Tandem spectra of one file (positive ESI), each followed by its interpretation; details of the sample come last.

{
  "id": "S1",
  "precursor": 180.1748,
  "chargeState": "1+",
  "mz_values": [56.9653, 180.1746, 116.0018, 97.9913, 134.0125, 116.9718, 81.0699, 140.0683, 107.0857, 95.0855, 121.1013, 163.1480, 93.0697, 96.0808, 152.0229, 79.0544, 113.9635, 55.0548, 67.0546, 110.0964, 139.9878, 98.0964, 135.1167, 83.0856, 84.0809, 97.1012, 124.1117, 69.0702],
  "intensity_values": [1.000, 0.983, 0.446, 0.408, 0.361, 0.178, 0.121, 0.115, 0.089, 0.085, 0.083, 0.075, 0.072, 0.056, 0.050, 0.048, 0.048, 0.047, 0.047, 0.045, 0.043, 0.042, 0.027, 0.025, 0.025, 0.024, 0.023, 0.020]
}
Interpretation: The ion is C12H22N+. May be an in-source fragment. Some main peaks are unassigned, so the spectrum may be mixed. Retention 4.3 min.

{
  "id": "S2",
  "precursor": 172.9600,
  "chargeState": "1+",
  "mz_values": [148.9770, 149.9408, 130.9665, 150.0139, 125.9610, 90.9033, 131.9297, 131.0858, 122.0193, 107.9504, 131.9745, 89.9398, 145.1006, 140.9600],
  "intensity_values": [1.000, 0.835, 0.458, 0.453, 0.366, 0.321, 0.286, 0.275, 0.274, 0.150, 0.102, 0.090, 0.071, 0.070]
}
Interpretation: Reads as inorganic or metal-containing ion. Retention 4.3 min.

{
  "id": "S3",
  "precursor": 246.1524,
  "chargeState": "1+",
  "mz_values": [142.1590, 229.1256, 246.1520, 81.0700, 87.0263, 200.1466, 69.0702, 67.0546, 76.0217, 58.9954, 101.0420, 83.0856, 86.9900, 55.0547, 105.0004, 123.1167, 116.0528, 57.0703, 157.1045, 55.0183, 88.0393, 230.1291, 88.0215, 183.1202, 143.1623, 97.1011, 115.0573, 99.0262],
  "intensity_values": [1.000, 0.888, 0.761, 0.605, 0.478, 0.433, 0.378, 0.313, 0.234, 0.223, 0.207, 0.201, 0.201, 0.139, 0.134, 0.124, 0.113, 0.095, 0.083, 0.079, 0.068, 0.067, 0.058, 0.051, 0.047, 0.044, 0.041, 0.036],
  "ann": ["C9H20N+", "C12H21O2S+ loss of NH3", "precursor", "C6H9+", "C4H7S+", "C11H22NS+ loss of CH2O2", "C5H9+", "C5H7+", "C2H6NS+", "C2H3S+", "C5H9S+", "C6H11+", "C3H3OS+", "C4H7+", "C3H5O2S+", "C9H15+", "C5H10NS+", "C4H9+", "C9H17S+ loss of C3H7NO2", "C3H3O+", "C3H6NO2+", "", "C3H6NS+", "C11H19S+ loss of CH5NO2", "", "C7H13+", "C6H11S+", ""]
}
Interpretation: [M+H]+ of C12H23NO2S, probably 2-octyl-1,3-thiazolidine-4-carboxylic acid, CCCCCCCCC1NC(C(=O)O)CS1. Retention 4.3 min.
Candidates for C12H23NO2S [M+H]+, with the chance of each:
  70% 2-octyl-1,3-thiazolidine-4-carboxylic acid, CCCCCCCCC1NC(C(=O)O)CS1
  30% something else

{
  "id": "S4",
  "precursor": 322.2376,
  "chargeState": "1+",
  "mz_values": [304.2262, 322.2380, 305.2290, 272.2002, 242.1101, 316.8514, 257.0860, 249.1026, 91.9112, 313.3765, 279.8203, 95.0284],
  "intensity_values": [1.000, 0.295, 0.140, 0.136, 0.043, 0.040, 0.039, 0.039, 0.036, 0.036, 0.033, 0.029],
  "ann": ["C19H30NO2+ loss of H2O", "precursor", "", "C18H26NO+ loss of CH6O2", "", "", "", "", "", "", "", ""]
}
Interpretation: The ion is C19H32NO3+. A better scan would help confirm this. Retention 4.4 min.
Candidates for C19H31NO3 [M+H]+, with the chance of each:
  16% CCCCCCCCC1CCC(O)c2[nH]c(C)c(OC)c(=O)c21
  4% CCCCCCCCC1CCCc2[nH]c(CO)c(OC)c(=O)c21
  80% something else

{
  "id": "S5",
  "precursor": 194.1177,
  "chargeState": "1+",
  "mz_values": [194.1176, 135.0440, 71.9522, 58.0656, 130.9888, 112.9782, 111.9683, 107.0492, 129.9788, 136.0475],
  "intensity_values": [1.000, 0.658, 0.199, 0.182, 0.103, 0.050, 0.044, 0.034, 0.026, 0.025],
  "ann": ["precursor", "C8H7O2+ loss of C3H9N", "", "C3H8N+", "", "", "", "C7H7O+ loss of C4H9NO", "", ""]
}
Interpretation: Likely formula C11H16NO2 ([M]+, ion C11H16NO2+). Retention 4.4 min.
Candidates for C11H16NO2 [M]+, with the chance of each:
  48% (4-carboxyphenyl)methyl-trimethylazanium, C[N+](C)(C)Cc1ccc(C(=O)O)cc1
  3% (3-carboxyphenyl)methyl-trimethylazanium, C[N+](C)(C)Cc1cccc(C(=O)O)c1
  49% something else

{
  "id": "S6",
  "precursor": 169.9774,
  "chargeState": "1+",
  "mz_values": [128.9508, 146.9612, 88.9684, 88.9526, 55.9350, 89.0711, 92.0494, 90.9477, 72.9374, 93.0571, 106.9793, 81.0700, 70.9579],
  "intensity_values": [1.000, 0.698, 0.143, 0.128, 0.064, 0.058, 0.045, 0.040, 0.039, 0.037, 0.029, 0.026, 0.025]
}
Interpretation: Reads as inorganic or metal-containing ion. Retention 4.4 min.

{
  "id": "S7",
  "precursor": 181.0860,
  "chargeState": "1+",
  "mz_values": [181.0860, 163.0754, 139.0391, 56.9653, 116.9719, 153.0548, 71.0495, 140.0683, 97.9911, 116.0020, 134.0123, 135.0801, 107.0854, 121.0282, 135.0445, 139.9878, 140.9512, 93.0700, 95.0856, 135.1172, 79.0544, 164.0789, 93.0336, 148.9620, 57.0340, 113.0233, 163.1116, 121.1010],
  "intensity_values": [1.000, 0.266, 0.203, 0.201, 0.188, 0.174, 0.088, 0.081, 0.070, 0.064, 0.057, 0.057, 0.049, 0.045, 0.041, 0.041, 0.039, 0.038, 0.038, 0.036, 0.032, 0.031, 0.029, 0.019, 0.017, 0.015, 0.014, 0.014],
  "ann": ["precursor", "C10H11O2+ loss of H2O", "C7H7O3+ loss of C3H6", "", "", "C8H9O3+ loss of C2H4", "C4H7O+", "", "", "", "", "C9H11O+ loss of CH2O2", "C8H11+ loss of C2H2O3", "C7H5O2+ loss of C3H8O", "C8H7O2+ loss of C2H6O", "", "", "C7H9+ loss of C3H4O3", "C7H11+ loss of C3H2O3", "", "C6H7+", "", "C6H5O+ loss of C4H8O2", "", "C3H5O+", "C5H5O3+ loss of C5H8", "", ""]
}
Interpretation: Likely formula C10H12O3 ([M+H]+, ion C10H13O3+). Retention 4.4 min.
Candidates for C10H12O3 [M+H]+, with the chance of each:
  10% 1-(2,4-Dihydroxyphenyl)-1-butanone, CCCC(=O)c1ccc(O)cc1O
  90% something else

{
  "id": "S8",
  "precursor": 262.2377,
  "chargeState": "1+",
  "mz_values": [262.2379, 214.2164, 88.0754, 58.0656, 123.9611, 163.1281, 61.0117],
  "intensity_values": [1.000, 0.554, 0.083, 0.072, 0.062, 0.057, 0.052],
  "ann": ["precursor", "C13H28NO+ loss of CH4O2", "C4H10NO+", "C3H8N+", "", "", ""]
}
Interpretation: Tentatively N,N-bis(2-hydroxyethyl)decan-1-amine oxide, CCCCCCCCCC[N+]([O-])(CCO)CCO or a related isomer (C14H31NO3, [M+H]+). Retention 4.4 min.
Candidates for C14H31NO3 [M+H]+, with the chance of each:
  59% N,N-bis(2-hydroxyethyl)decan-1-amine oxide, CCCCCCCCCC[N+]([O-])(CCO)CCO
  41% something else

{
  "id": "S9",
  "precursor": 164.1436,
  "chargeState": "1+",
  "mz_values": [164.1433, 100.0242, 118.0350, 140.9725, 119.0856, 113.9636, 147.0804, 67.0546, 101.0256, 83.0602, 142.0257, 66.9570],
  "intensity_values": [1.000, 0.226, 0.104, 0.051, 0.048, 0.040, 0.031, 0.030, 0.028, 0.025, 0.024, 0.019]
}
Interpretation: Best ion formula, uncertain: C11H18N+. Another ion of the same compound would help confirm this. Retention 4.4 min.

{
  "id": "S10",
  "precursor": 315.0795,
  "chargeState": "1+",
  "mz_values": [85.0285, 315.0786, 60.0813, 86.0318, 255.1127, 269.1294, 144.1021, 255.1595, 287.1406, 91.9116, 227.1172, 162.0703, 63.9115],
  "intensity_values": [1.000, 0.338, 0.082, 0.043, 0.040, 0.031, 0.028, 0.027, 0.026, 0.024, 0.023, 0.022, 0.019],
  "ann": ["C4H5O2+", "precursor", "", "", "C15H15N2O2+ loss of COS", "", "", "", "", "", "", "", ""]
}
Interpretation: Best ion formula, uncertain: C16H15N2O3S+. A better scan would help confirm this. Retention 4.5 min.

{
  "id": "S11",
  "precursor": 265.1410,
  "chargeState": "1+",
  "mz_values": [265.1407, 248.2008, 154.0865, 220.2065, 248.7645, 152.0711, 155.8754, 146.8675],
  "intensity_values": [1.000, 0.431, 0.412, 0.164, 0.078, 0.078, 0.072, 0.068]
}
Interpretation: Unassigned. Retention 4.5 min.

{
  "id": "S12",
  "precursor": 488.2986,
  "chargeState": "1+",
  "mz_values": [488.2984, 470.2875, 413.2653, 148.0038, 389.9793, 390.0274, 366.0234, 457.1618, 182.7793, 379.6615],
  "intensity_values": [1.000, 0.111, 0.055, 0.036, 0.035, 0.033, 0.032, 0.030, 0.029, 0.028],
  "ann": ["precursor", "C26H41NNaO5+ loss of H2O", "C24H38NaO4+ loss of C2H5NO2", "", "", "", "", "", "", ""]
}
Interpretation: The ion is C26H43NNaO6+. Retention 4.5 min.
Candidates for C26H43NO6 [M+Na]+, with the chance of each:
  9% CC(CCC(=O)NCC(=O)O)C1CCC2C3CC(O)C4CC(O)CCC4(C)C3CC(O)C12C
  5% glycohyocholic acid, CC(CCC(=O)NCC(=O)O)C1CCC2C3C(O)C(O)C4CC(O)CCC4(C)C3CCC12C
  3% CC(CCC(=O)NCC(=O)O)C1CCC2C3(O)CCC4CC(O)CCC4(C)C3CC(O)C12C
  83% something else

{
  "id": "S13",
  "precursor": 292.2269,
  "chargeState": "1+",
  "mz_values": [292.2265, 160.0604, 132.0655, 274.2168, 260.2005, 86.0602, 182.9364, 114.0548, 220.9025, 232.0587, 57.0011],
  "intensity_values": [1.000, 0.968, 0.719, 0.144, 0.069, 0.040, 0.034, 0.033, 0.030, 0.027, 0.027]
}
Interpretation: Best ion formula, uncertain: C18H30NO2+. Some main peaks are unassigned, so the spectrum may be mixed. Retention 4.5 min.

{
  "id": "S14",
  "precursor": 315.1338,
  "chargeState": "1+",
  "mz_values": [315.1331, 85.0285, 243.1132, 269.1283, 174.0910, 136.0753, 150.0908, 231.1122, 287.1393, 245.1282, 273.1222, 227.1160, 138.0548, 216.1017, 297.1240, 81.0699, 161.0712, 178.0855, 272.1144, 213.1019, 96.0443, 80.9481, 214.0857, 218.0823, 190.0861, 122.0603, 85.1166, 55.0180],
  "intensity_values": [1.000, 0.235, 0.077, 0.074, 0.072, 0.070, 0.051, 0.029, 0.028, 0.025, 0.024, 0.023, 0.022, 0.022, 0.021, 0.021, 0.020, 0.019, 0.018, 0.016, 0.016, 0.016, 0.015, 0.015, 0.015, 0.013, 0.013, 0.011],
  "ann": ["precursor", "C4H5O2+", "C14H15N2O2+ loss of C3H4O2", "C16H17N2O2+ loss of CH2O2", "C11H12NO+", "C8H10NO+", "C9H12NO+", "C13H15N2O2+ loss of C4H4O2", "C16H19N2O3+ loss of CO", "C14H17N2O2+ loss of C3H2O2", "", "", "C7H8NO2+", "C13H14NO2+ loss of C4H5NO2", "C17H17N2O3+ loss of H2O", "C6H9+", "C9H9N2O+", "C10H12NO2+", "", "C13H13N2O+", "C5H6NO+", "", "C13H12NO2+", "", "C11H12NO2+", "C7H8NO+", "", "C3H3O+"]
}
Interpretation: The ion is C17H19N2O4+. A better scan would help confirm this. Retention 4.5 min.

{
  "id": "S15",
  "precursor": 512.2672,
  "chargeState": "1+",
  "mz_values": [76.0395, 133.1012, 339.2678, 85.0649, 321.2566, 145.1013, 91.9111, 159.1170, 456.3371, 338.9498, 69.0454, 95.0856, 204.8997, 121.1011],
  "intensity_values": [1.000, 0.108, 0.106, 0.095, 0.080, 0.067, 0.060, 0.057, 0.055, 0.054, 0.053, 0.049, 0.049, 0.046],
  "ann": ["C2H6NO2+", "C10H13+", "C24H35O+", "C5H9O+", "C24H33+", "C11H13+", "", "C12H15+", "", "", "", "C7H11+", "", "C9H13+"]
}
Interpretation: Best ion formula, uncertain: C26H42NO7S+. Class: Steroids and steroid derivatives. Retention 4.6 min.
Candidates, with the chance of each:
  13% CC(CCC(=O)NCC(=O)O)C1CCC2C3CC=C4CC(OS(=O)(=O)O)CCC4(C)C3CCC12C as [M+H]+
  7% CC(CCC(=O)NCC(=O)O)C1CCC2C3C(O)CC4CC(OS(=O)(=O)O)CCC4(C)C3CCC12C as [M+H-H2O]+
  80% something else

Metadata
Organism or sample type: Homo sapiens
MS platform: Q Exactive
Clinical group: sleep deprivation
Sampling clock time: 17:20
Method: C18 positive mode Q Exactive
Material: blood plasma
Time: Visit2
Extract: methanol-water (4:1)
Study: ONR Primary - Human-Plasma
Keywords: GNPS, metabolomics, sleep, humans
MassIVE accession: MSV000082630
